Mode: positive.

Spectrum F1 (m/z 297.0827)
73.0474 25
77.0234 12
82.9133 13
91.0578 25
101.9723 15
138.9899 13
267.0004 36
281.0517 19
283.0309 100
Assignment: Reads as iron adduct ion (FeC10H25O4S+). Confidence 0.68. Observed at 9.0 min.

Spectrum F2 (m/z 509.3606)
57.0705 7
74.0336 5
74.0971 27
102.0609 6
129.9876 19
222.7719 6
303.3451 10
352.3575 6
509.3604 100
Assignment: By mass alone: 74.0971 C4H12N+, 57.0705 C4H9+. Observed at 10.8 min.

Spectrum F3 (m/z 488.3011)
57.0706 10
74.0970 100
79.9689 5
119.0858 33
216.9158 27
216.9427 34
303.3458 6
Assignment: Ion formula probably C28H42NO6+. This scan alone may not settle the call. Confidence 0.85. Observed at 9.2 min.
Fragment ions: 119.0858: C9H11+; 74.0970: C4H12N+; 57.0706: C4H9+

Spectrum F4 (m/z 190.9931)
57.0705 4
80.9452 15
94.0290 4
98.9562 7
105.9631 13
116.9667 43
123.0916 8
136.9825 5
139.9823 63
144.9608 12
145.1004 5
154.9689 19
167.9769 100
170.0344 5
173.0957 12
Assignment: Reads as inorganic or metal-containing ion. Confidence 0.80. Observed at 8.3 min.

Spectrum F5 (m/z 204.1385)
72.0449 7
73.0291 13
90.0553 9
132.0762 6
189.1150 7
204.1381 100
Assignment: Ion formula probably C13H18NO+. Observed at 9.9 min.

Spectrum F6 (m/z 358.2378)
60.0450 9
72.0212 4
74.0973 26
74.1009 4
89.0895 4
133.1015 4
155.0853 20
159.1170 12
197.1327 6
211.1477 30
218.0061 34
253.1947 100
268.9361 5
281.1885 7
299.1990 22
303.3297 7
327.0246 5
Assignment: C22H32NO3+; most likely C22H31NO3 as [M+H]+. No structure assigned. Observed at 9.4 min.

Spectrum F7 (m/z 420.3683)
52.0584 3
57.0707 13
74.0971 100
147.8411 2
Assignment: Ion formula probably C23H50NO5+. Another ion of the same compound would help confirm this. Confidence 0.89. Observed at 10.8 min.
Fragment ions: 74.0971: C4H12N+; 57.0707: C4H9+

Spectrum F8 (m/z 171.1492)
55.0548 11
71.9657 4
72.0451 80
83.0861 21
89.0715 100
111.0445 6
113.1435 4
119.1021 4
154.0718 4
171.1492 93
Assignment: C9H19N2O+; most likely C9H18N2O as [M+H]+. No structure assigned. Confidence 0.90. Observed at 10.3 min.
Candidates for C9H18N2O [M+H]+, with the chance of each: 3-Cyclohexyl-1,1-dimethylurea, CN(C)C(=O)NC1CCCCC1: 0.14; none of these: 0.86
Fragment ions: 171.1492: C9H19N2O+ (precursor); 89.0715: C3H9N2O+ (C6H10 lost); 83.0861: C6H11+ (C3H8N2O lost); 72.0451: C3H6NO+ (C6H13N lost); 55.0548: C4H7+

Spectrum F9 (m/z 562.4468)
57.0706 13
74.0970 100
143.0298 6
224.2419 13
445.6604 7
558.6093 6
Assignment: Ion formula probably C34H60NO5+. Confidence 0.68. Observed at 11.0 min.
Fragment ions: 74.0970: C4H12N+; 57.0706: C4H9+

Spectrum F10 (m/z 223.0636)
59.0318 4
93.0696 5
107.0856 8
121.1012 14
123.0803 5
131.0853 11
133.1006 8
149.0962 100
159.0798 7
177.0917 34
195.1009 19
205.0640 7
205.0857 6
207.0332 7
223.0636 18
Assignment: By mass alone: 107.0856 C8H11+. Observed at 10.6 min.

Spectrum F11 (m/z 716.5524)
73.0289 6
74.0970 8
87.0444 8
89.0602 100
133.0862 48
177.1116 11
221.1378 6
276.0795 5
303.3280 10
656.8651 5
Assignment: C36H78NO12+; most likely C36H74O12 as [M+NH4]+. No structure assigned. Likely class: Organooxygen compounds. Confidence 0.74. Observed at 10.8 min.
Candidates for C36H74O12 [M+NH4]+, with the chance of each: CCCCCCCCCCCCCCOCCOCCOCCOCCOCCOCCOCCOCCOCCOCCOCCO: 0.46; none of these: 0.54
Fragment ions: 133.0862: C6H13O3+; 89.0602: C4H9O2+; 87.0444: C4H7O2+; 73.0289: C3H5O2+

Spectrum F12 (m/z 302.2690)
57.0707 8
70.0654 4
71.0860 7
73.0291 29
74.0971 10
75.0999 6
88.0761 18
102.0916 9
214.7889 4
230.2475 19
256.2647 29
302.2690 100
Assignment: C17H36NO3+; most likely C17H35NO3 as [M+H]+. No structure assigned. Confidence 0.75. Observed at 7.4 min.
Fragment ions: 302.2690: C17H36NO3+ (precursor); 256.2647: C16H34NO+ (CH2O2 lost); 102.0916: C5H12NO+; 88.0761: C4H10NO+; 74.0971: C4H12N+; 73.0291: C3H5O2+; 71.0860: C5H11+; 70.0654: C4H8N+; 57.0707: C4H9+

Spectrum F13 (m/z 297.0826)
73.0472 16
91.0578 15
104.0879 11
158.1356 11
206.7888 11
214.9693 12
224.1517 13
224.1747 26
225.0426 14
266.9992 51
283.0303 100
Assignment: Reads as iron adduct ion (FeC10H25O4S+). Confidence 0.68. Observed at 8.5 min.

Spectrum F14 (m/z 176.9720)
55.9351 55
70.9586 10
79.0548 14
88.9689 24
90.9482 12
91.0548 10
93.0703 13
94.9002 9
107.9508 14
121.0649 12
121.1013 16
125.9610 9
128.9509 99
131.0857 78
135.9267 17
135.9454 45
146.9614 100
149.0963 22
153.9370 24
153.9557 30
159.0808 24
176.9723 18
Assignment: Reads as inorganic or metal-containing ion. Confidence 0.80. Observed at 6.5 min.

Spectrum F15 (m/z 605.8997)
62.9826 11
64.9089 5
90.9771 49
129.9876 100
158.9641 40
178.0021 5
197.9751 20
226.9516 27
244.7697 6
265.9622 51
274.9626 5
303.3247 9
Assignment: Reads as inorganic or metal-containing ion. Confidence 0.80. Observed at 12.3 min.

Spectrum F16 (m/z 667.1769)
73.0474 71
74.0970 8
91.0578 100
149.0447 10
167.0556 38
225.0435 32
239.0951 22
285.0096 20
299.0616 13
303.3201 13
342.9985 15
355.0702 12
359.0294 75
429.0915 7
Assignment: Reads as siloxane background ion. Confidence 0.95. Observed at 6.9 min.

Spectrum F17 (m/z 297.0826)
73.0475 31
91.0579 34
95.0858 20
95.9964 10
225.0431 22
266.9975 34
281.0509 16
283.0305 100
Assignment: Reads as iron adduct ion (FeC10H25O4S+). Confidence 0.68. Observed at 6.8 min.

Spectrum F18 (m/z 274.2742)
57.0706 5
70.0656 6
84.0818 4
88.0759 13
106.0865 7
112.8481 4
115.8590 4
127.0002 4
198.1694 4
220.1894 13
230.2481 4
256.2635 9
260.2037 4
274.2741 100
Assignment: Tentatively Lauryldiethanolamine, CCCCCCCCCCCCN(CCO)CCO or a related isomer (C16H35NO2, [M+H]+). Confidence 0.60. Observed at 7.7 min.
Candidates, with the chance of each: Lauryldiethanolamine, CCCCCCCCCCCCN(CCO)CCO as [M+H]+: 0.39; Palmitic acid, CCCCCCCCCCCCCCCC(=O)O as [M+NH4]+: 0.36; Methyl pentadecanoate, CCCCCCCCCCCCCCC(=O)OC as [M+NH4]+: 0.03; none of these: 0.22
Fragment ions: 274.2741: C16H36NO2+ (precursor); 256.2635: C16H34NO+ (H2O lost); 230.2481: C14H32NO+ (C2H4O lost); 106.0865: C4H12NO2+; 88.0759: C4H10NO+; 84.0818: C5H10N+; 70.0656: C4H8N+; 57.0706: C4H9+

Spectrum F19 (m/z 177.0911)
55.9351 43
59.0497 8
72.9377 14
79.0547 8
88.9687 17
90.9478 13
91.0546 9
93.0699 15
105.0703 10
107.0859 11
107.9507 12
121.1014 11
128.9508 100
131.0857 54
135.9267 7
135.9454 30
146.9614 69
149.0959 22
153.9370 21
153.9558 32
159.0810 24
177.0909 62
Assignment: Ion formula probably C11H13O2+. Some main peaks are unassigned, so the spectrum may be mixed. Observed at 6.3 min.

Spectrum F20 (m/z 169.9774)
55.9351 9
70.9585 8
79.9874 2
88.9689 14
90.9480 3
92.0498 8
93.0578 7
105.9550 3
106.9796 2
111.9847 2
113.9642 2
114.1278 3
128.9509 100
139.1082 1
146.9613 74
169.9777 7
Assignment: Reads as inorganic or metal-containing ion. Confidence 0.80. Observed at 8.6 min.

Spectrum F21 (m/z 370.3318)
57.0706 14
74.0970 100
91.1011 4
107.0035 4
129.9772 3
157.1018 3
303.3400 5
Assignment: C22H44NO3+; most likely C22H43NO3 as [M+H]+. No structure assigned. Confidence 0.82. Observed at 9.9 min.
Fragment ions: 74.0970: C4H12N+; 57.0706: C4H9+

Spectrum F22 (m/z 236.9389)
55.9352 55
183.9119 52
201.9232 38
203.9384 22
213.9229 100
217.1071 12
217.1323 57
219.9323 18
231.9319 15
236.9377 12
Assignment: Reads as inorganic or metal-containing ion. Confidence 0.80. Observed at 7.5 min.

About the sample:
Acquired on: Q Exactive
Method: LC-MS/MS positive mode, Q Exactive
Run type: blank
Project: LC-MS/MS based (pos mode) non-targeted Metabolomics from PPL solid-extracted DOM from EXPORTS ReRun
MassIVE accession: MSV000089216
